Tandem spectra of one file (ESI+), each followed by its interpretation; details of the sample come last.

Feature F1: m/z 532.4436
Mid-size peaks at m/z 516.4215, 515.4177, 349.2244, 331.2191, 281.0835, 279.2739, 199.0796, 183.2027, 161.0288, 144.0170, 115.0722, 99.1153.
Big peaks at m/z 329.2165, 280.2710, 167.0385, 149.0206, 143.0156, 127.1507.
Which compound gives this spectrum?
Mass differences fit NH3 to 515.4177. Retention time: 8.2 min.

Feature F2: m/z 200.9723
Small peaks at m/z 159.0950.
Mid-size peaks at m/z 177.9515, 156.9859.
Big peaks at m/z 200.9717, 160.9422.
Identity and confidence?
Best ion formula, uncertain: C9H3ClNaO2+. A better scan would help confirm this. Retention time: 8.5 min.

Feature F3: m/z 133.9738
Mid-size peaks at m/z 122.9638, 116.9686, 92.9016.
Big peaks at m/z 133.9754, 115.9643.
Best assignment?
Reads as inorganic or metal-containing ion. Confidence 0.80. Retention time: 8.7 min.

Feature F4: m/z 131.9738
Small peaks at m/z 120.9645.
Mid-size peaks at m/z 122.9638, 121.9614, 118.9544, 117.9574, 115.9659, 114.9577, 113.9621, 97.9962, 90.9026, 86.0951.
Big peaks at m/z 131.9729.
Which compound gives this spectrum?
Reads as inorganic or metal-containing ion. A better scan would help confirm this. Confidence 0.72. Retention time: 8.8 min.

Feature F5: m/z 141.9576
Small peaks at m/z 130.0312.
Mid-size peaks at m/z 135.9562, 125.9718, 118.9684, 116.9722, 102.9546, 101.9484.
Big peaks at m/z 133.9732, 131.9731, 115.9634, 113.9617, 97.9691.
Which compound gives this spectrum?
Reads as inorganic or metal-containing ion. Confidence 0.80. Retention time: 8.8 min.

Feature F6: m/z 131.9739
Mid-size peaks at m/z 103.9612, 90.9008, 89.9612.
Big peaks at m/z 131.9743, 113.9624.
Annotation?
Reads as inorganic or metal-containing ion. A better scan would help confirm this. Confidence 0.71. Retention time: 8.8 min.

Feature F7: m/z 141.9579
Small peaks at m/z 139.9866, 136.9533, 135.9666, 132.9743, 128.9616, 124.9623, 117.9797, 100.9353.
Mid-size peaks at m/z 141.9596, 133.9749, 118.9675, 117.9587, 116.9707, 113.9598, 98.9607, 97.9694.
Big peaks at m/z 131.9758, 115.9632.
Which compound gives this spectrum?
Reads as inorganic or metal-containing ion. Confidence 0.80. Retention time: 8.8 min.

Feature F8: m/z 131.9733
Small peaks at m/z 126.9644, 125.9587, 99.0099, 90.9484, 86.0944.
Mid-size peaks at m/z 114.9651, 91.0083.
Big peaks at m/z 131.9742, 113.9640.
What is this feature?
Reads as inorganic or metal-containing ion. Confidence 0.80. Retention time: 8.9 min.

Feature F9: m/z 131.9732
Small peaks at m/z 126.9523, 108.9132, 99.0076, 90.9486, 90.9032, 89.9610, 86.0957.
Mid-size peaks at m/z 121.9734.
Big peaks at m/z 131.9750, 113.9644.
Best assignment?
Reads as inorganic or metal-containing ion. Confidence 0.80. Retention time: 8.9 min.

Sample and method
Mass spectrometer: maXis
Run type: blank
Dataset: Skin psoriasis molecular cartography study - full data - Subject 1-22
